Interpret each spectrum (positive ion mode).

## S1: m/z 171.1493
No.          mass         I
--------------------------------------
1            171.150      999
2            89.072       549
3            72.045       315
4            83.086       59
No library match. Formula: undetermined. Low-mass fragments fit 89.072 C3H9N2O+, 83.086 C6H11+, 72.045 C3H6NO+. RT = 16.3 min

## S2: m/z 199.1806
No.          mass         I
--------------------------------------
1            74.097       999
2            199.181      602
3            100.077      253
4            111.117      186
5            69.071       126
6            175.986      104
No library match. Formula: undetermined. Low-mass fragments fit 111.117 C8H15+, 100.077 C5H10NO+, 74.097 C4H12N+, 69.071 C5H9+. RT = 16.4 min

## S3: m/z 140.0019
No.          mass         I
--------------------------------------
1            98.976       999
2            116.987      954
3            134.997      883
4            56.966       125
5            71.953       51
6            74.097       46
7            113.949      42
Likely inorganic or metal-containing ion. RT = 16.4 min

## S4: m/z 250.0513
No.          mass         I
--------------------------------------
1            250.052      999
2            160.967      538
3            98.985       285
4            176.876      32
Likely inorganic or metal-containing ion. RT = 16.4 min

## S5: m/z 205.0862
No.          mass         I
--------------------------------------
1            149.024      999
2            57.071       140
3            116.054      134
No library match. Formula: undetermined. RT = 16.5 min

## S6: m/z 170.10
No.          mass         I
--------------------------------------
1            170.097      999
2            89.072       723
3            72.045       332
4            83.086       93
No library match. Formula: undetermined. Low-mass fragments fit 83.086 C6H11+. RT = 16.5 min

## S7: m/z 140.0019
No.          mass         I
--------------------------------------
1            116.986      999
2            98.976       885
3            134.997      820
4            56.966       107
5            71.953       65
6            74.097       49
Likely inorganic or metal-containing ion. RT = 16.5 min

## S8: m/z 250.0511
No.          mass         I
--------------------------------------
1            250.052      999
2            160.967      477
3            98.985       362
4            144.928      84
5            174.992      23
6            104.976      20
Likely inorganic or metal-containing ion. RT = 16.6 min

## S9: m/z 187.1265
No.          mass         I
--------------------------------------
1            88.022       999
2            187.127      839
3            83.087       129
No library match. Formula: undetermined. Low-mass fragments fit 83.087 C6H11+. RT = 16.6 min

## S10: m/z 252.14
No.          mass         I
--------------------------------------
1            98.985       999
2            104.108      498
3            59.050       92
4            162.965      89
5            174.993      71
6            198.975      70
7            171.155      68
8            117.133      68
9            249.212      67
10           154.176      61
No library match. Formula: undetermined. Low-mass fragments fit 104.108 C5H14NO+, 59.050 C3H7O+. Possible markers: 104.108 (choline). RT = 16.7 min

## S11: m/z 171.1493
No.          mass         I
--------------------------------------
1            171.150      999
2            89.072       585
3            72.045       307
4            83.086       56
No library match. Formula: undetermined. Low-mass fragments fit 89.072 C3H9N2O+, 83.086 C6H11+, 72.045 C3H6NO+. RT = 16.7 min

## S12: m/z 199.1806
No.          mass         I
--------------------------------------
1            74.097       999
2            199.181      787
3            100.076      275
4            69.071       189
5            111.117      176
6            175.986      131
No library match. Formula: undetermined. Low-mass fragments fit 111.117 C8H15+, 100.076 C5H10NO+, 74.097 C4H12N+, 69.071 C5H9+. RT = 16.7 min

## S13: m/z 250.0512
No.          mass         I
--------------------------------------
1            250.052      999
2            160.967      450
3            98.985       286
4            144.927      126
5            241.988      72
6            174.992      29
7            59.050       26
Likely inorganic or metal-containing ion. RT = 16.7 min

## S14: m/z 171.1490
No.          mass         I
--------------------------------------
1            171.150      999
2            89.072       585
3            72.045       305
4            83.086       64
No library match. Formula: undetermined. Low-mass fragments fit 89.072 C3H9N2O+, 83.086 C6H11+, 72.045 C3H6NO+. RT = 16.9 min

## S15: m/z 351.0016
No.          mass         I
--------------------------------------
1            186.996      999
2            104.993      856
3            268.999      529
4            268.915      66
Likely salt cluster ion: C8H12O8Na5+. RT = 16.9 min

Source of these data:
Source: Bradyrhizobium
Acquired on: Q Exactive
Preparation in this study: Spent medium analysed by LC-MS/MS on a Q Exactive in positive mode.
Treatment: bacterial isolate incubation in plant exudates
Method: Q Exactive, positive mode, LC-MS/MS
Material: spent medium
Strain: URHA0013
Title: Avena isolates exudates uptake
Keywords: Avena, isolates, exudates, uptake
Repository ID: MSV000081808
